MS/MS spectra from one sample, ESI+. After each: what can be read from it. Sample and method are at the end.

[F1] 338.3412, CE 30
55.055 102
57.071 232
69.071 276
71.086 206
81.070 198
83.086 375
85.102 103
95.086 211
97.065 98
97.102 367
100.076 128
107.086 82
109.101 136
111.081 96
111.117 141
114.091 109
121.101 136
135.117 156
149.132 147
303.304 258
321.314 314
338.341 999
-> Ion C22H44NO+, likely [M+H]+ of C22H43NO; structure open. Likely class: Fatty Acyls. Observed at 21.4 min.
Peak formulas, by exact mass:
  m/z 55.055 C4H7+
  m/z 57.071 C4H9+
  m/z 69.071 C5H9+
  m/z 71.086 C5H11+
  m/z 81.070 C6H9+
  m/z 83.086 C6H11+
  m/z 85.102 C6H13+
  m/z 95.086 C7H11+
  m/z 97.065 C6H9O+
  m/z 97.102 C7H13+
  m/z 100.076 C5H10NO+
  m/z 107.086 C8H11+
  m/z 109.101 C8H13+
  m/z 111.081 C7H11O+
  m/z 111.117 C8H15+
  m/z 114.091 C6H12NO+
  m/z 121.101 C9H13+
  m/z 135.117 C10H15+
  m/z 149.132 C11H17+
  m/z 338.341 precursor

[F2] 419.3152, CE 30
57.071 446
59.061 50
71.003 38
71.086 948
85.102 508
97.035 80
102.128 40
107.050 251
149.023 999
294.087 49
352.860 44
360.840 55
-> Low-mass fragments fit 107.050 C7H7O+, 85.102 C6H13+, 71.086 C5H11+. No formula scored well. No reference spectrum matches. Observed at 21.3 min.

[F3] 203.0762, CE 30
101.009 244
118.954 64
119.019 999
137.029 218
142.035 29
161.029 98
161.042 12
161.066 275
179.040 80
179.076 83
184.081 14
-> Likely magnesium adduct ion: MgC7H15O5+. The spectrum may be mixed. Observed at 21.5 min.

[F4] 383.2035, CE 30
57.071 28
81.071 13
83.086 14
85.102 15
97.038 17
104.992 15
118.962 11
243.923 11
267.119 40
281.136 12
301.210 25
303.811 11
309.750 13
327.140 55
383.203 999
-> The ion is C18H32NaO7+. A better scan would help confirm this. Observed at 21.4 min.

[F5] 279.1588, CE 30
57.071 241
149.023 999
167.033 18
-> Ion C16H23O4+, likely [M+H]+ of C16H22O4; structure open. Likely class: Benzene and substituted derivatives. Observed at 21.3 min.
Peak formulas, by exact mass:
  m/z 57.071 C4H9+
  m/z 149.023 C8H5O3+
Ranked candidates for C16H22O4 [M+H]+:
  Dibutyl phthalate, CCCCOC(=O)c1ccccc1C(=O)OCCCC: 0.30
  Diisobutyl phthalate, CC(C)COC(=O)c1ccccc1C(=O)OCC(C)C: 0.11
  not listed: 0.59

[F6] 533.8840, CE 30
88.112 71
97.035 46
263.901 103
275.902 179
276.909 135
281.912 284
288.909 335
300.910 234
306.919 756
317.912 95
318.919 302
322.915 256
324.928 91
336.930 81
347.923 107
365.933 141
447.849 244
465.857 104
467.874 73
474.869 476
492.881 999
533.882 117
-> Likely inorganic or metal-containing ion. Observed at 21.5 min.

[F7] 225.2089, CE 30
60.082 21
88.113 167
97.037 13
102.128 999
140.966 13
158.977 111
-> Low-mass fragments fit 102.128 C6H16N+, 88.113 C5H14N+. No formula scored well. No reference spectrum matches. Observed at 21.5 min.

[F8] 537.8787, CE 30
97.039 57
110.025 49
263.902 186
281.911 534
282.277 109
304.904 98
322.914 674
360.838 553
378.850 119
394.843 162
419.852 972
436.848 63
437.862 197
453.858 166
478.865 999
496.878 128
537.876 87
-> Likely inorganic or metal-containing ion. Observed at 21.4 min.

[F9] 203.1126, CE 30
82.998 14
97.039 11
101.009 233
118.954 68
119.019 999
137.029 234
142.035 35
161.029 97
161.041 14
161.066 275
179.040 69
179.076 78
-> Likely magnesium adduct ion: MgC8H19O4+. Observed at 21.3 min.

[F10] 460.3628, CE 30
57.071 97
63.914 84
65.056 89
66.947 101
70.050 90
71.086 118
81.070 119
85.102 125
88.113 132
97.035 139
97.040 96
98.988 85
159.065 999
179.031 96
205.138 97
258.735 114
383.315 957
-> Ion formula probably C25H50NO6+. Observed at 21.3 min.
Peak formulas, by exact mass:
  m/z 57.071 C4H9+
  m/z 71.086 C5H11+
  m/z 81.070 C6H9+
  m/z 85.102 C6H13+
  m/z 159.065 C7H11O4+

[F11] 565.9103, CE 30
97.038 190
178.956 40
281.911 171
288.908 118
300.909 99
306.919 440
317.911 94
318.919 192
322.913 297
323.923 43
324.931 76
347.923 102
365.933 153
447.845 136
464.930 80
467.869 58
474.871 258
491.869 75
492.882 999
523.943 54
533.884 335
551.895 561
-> Likely inorganic or metal-containing ion. Observed at 21.4 min.

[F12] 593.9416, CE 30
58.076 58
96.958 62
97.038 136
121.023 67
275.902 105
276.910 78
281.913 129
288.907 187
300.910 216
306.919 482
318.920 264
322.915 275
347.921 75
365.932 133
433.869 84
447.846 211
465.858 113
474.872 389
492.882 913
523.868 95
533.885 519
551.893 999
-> Likely inorganic or metal-containing ion. Observed at 21.4 min.

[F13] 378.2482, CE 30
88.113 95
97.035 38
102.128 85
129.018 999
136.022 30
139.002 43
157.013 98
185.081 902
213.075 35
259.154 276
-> [M+NH4]+ of C18H32O7; probably Tributyl citrate, CCCCOC(=O)CC(O)(CC(=O)OCCCC)C(=O)OCCCC or a near isomer. Likely class: Carboxylic acids and derivatives. Observed at 21.4 min.
Peak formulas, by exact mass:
  m/z 129.018 C5H5O4+
  m/z 157.013 C6H5O5+
  m/z 185.081 C9H13O4+
Ranked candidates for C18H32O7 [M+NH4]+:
  Tributyl citrate, CCCCOC(=O)CC(O)(CC(=O)OCCCC)C(=O)OCCCC: 0.40
  tris(2-methylpropyl) 2-hydroxypropane-1,2,3-tricarboxylate, CC(C)COC(=O)CC(O)(CC(=O)OCC(C)C)C(=O)OCC(C)C: 0.04
  not listed: 0.56

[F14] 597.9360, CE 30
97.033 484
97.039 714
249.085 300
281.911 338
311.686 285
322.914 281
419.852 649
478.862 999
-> Likely inorganic or metal-containing ion. A better scan would help confirm this. Observed at 21.4 min.

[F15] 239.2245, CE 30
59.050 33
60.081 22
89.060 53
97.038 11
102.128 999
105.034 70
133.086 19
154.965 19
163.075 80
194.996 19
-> Low-mass fragments fit 102.128 C6H16N+. No formula scored well. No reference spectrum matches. Observed at 21.4 min.

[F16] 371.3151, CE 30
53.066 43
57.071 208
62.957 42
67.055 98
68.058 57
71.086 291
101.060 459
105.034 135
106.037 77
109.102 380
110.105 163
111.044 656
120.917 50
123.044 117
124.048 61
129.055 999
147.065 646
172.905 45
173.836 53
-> Tentatively Di(2-ethylhexyl) adipate, CCCCC(CC)COC(=O)CCCCC(=O)OCC(CC)CCCC (C22H42O4, [M+H]+). Likely class: Fatty Acyls. Observed at 21.4 min.
Peak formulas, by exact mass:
  m/z 57.071 C4H9+
  m/z 67.055 C5H7+
  m/z 71.086 C5H11+
  m/z 101.060 C5H9O2+
  m/z 105.034 C7H5O+
  m/z 109.102 C8H13+
  m/z 111.044 C6H7O2+
  m/z 123.044 C7H7O2+
  m/z 129.055 C6H9O3+
  m/z 147.065 C6H11O4+
Ranked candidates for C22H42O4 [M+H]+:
  Di(2-ethylhexyl) adipate, CCCCC(CC)COC(=O)CCCCC(=O)OCC(CC)CCCC: 0.69
  not listed: 0.31

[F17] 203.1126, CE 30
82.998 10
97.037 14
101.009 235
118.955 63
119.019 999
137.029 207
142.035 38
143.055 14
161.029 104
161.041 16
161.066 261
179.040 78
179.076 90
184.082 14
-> Likely magnesium adduct ion: MgC8H19O4+. Observed at 21.5 min.

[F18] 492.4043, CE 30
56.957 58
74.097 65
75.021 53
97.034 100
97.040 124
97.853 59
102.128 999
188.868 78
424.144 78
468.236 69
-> Ion formula probably C30H54NO4+. A better scan would help confirm this. Observed at 21.3 min.

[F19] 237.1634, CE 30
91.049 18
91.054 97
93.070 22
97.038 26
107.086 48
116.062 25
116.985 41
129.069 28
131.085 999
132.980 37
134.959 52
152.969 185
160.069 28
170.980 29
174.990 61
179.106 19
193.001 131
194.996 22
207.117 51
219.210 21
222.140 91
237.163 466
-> Ion formula probably C18H21+. Observed at 21.4 min.
Peak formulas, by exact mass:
  m/z 91.054 C7H7+
  m/z 107.086 C8H11+
  m/z 131.085 C10H11+
  m/z 207.117 C16H15+ (loss of C2H6)
  m/z 237.163 precursor
Ranked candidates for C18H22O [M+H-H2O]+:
  1,1-bis(3,5-dimethylphenyl)ethanol, Cc1cc(C)cc(C(C)(O)c2cc(C)cc(C)c2)c1: 0.21
  1,1-bis(2,5-dimethylphenyl)ethanol, Cc1ccc(C)c(C(C)(O)c2cc(C)ccc2C)c1: 0.04
  1,1-bis(2,6-dimethylphenyl)ethanol, Cc1cccc(C)c1C(C)(O)c1c(C)cccc1C: 0.04
  not listed: 0.71

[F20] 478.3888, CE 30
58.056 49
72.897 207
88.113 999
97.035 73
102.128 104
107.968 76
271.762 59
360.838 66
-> Candidate ion formulas, none certain: C29H52NO4+ (43% of fragment height). Assuming C29H52NO4+: main product ions: 102.128 C6H16N+, 88.113 C5H14N+. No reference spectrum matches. Observed at 21.4 min.

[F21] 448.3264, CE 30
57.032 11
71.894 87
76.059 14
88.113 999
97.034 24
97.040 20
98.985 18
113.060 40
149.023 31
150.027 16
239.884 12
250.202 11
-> Low-mass fragments fit 88.113 C5H14N+. Candidate ion formulas, none certain: C23H46NO7+ (49% of fragment height). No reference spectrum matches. Observed at 21.4 min.

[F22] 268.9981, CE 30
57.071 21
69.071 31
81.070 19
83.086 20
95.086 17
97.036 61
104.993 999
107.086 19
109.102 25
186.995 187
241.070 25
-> Likely salt cluster ion: C6H9O6Na4+. Observed at 21.4 min.

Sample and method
Organism: Mus musculus
Mass spectrometer: Thermo Q Exactive Plus Orbitrap
Study design: Mouse N2A cells lacking Piezo1 were transfected with an empty tdTomato vector (mock), TMEM120A or TMEM120B. Lipid profiles were compared to test whether TMEM120A changes cellular lipid content, which could explain its inhibition of PIEZO2 channels.
Material: Neuro2A cells
Method: positive ionization, reversed phase lipidomics
Time: 48 hours after transfection
Strain: N2A Piezo1 knockout cell line
Sample metadata: chromatography: Reversed phase; Agilent InfinityLab Poroshell 120 EC-C18 (100 x 3mm,2.7um)
Dataset: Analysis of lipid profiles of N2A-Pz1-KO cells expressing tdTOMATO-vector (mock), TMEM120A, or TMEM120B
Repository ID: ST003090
